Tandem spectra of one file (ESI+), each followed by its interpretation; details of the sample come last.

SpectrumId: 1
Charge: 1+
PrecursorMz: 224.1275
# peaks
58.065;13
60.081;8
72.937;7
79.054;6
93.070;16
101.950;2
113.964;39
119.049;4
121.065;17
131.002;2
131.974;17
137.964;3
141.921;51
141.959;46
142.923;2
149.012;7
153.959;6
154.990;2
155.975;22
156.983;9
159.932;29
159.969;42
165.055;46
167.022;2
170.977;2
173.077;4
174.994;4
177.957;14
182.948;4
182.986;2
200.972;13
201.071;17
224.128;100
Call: Ion formula probably C12H18NO3+. This ion alone may not settle the call. Some main peaks are unassigned, so the spectrum may be mixed. RT = 231 s

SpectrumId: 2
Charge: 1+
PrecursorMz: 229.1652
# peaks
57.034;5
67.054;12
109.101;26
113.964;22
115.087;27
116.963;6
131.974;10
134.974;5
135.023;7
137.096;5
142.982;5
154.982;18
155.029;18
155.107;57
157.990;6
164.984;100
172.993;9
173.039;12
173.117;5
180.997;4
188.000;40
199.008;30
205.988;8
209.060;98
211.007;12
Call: Ion formula C10H21N4O2+; adduct and structure open. This scan alone may not settle the call. Some main peaks are unassigned, so the spectrum may be mixed. RT = 232 s

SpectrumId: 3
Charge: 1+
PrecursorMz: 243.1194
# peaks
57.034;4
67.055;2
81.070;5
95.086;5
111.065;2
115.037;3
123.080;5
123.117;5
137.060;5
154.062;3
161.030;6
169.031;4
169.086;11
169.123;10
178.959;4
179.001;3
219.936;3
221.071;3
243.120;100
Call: By mass alone: 81.070 C6H9+, 57.034 C3H5O+. No confident formula. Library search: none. RT = 238 s

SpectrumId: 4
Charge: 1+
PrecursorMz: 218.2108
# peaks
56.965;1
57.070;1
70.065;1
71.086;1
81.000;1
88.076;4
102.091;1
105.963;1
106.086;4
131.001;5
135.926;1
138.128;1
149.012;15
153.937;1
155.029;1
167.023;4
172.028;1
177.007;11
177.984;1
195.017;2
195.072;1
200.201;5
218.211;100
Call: Ion formula C12H28NO2+; adduct and structure open. This scan alone may not settle the call. RT = 235 s

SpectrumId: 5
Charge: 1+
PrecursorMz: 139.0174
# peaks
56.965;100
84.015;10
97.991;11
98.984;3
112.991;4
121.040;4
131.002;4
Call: Likely calcium adduct ion: CaC4H7N2O+. Estimated probability 0.92. RT = 237 s

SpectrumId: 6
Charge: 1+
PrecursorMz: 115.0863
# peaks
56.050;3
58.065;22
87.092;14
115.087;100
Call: Tentatively 1,3-Dimethyl-2-imidazolidinone, CN1CCN(C)C1=O (C5H10N2O, [M+H]+). Estimated probability 0.68. RT = 241 s.
Annotated peaks: m/z 115.087 C5H11N2O+ (precursor) | m/z 87.092 C4H11N2+ (CO lost) | m/z 58.065 C3H8N+ (C2H3NO lost) | m/z 56.050 C3H6N+ (C2H5NO lost)
Structure candidates for C5H10N2O [M+H]+, most likely first: 1,3-Dimethyl-2-imidazolidinone, CN1CCN(C)C1=O, p=0.68 | 1-methylpiperazin-2-one, CN1CCNCC1=O, p=0.07 | other, p=0.25

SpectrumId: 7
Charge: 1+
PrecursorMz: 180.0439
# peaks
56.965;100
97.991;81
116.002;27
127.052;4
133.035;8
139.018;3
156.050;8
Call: Likely calcium adduct ion: CaC6H10N3O+. Estimated probability 0.94. RT = 239 s

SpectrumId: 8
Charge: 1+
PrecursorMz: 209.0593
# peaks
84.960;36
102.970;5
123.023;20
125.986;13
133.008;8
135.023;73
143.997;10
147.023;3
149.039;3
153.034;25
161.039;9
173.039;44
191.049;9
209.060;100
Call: Mass differences fit H2O to 191.049, 2 H2O to 173.039. No confident formula. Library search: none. RT = 236 s

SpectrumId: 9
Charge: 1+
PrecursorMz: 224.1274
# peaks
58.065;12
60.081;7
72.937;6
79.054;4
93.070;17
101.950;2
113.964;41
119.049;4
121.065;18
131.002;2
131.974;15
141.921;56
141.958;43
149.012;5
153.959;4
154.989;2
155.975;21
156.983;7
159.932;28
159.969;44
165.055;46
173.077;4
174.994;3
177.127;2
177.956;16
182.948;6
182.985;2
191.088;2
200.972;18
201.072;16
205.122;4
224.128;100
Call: Ion formula probably C12H18NO3+. The call may need more than this one scan. Some main peaks are unassigned, so the spectrum may be mixed. RT = 237 s

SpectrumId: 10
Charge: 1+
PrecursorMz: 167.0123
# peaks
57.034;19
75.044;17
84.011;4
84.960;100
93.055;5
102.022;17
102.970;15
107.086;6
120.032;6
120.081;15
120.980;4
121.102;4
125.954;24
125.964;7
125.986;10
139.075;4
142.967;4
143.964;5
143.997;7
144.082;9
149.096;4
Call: Likely calcium adduct ion: CaC5H7N2O2+. This scan alone may not settle the call. Estimated probability 0.84. RT = 240 s

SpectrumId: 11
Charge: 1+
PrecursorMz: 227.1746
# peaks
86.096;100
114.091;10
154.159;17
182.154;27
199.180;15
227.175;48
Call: [M+H]+ of C12H22N2O2; a weak lead is Cyclo(L-leucyl-leucyl), CC(C)CC1NC(=O)C(CC(C)C)NC1=O or something close to it. Estimated probability 0.51. RT = 240 s.
Annotated peaks: m/z 227.175 C12H23N2O2+ (precursor) | m/z 199.180 C11H23N2O+ (CO lost) | m/z 182.154 C11H20NO+ (CH3NO lost) | m/z 154.159 C10H20N+ (C2H3NO2 lost) | m/z 114.091 C6H12NO+ | m/z 86.096 C5H12N+
Structure candidates for C12H22N2O2 [M+H]+, most likely first: Cyclo(L-leucyl-leucyl), CC(C)CC1NC(=O)C(CC(C)C)NC1=O, p=0.51 | Cyclo-(Leu-Ile), CCC(C)C1N=C(O)C(CC(C)C)N=C1O, p=0.04 | other, p=0.45

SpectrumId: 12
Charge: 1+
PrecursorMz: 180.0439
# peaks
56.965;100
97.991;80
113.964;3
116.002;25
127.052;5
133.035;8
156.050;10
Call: Likely calcium adduct ion: CaC6H10N3O+. Estimated probability 0.58. RT = 231 s

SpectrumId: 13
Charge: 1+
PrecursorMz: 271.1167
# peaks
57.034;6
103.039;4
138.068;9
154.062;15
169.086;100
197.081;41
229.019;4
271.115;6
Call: Tentatively [2-(3,4,5-trimethoxyphenyl)-1,3-dioxolan-4-yl]methanol, COc1cc(C2OCC(CO)O2)cc(OC)c1OC (C13H18O6, [M+H]+). Estimated probability 0.56. RT = 232 s.
Annotated peaks: m/z 271.115 C13H19O6+ (precursor) | m/z 197.081 C10H13O4+ (C3H6O2 lost) | m/z 169.086 C9H13O3+ | m/z 154.062 C8H10O3+• | m/z 57.034 C3H5O+
Structure candidates for C13H18O6 [M+H]+, most likely first: [2-(3,4,5-trimethoxyphenyl)-1,3-dioxolan-4-yl]methanol, COc1cc(C2OCC(CO)O2)cc(OC)c1OC, p=0.56 | other, p=0.44

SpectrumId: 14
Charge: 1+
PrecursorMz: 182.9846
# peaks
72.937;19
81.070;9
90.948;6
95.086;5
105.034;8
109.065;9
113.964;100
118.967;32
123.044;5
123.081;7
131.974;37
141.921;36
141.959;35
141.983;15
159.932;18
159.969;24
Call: Reads as inorganic or metal-containing ion. This scan alone may not settle the call. Estimated probability 0.78. RT = 238 s

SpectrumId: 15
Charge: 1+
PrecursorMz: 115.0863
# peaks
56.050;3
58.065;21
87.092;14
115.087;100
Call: Tentatively 1,3-Dimethyl-2-imidazolidinone, CN1CCN(C)C1=O (C5H10N2O, [M+H]+). Estimated probability 0.68. RT = 235 s.
Annotated peaks: m/z 115.087 C5H11N2O+ (precursor) | m/z 87.092 C4H11N2+ (CO lost) | m/z 58.065 C3H8N+ (C2H3NO lost) | m/z 56.050 C3H6N+ (C2H5NO lost)
Structure candidates for C5H10N2O [M+H]+, most likely first: 1,3-Dimethyl-2-imidazolidinone, CN1CCN(C)C1=O, p=0.68 | 1-methylpiperazin-2-one, CN1CCNCC1=O, p=0.07 | other, p=0.25

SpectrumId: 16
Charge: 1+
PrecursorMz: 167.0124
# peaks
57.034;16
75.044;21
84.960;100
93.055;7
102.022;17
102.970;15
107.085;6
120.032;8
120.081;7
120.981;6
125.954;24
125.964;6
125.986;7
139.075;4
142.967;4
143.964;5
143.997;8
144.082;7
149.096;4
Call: Likely calcium adduct ion: CaC5H7N2O2+. Estimated probability 0.60. RT = 234 s

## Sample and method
Organism or sample type: Felis margarita
Mass spectrometer: Q Exactive
This injection: material: feces; extract: 50% methanol; method: LC-MS/MS, Q Exactive, DDA
Data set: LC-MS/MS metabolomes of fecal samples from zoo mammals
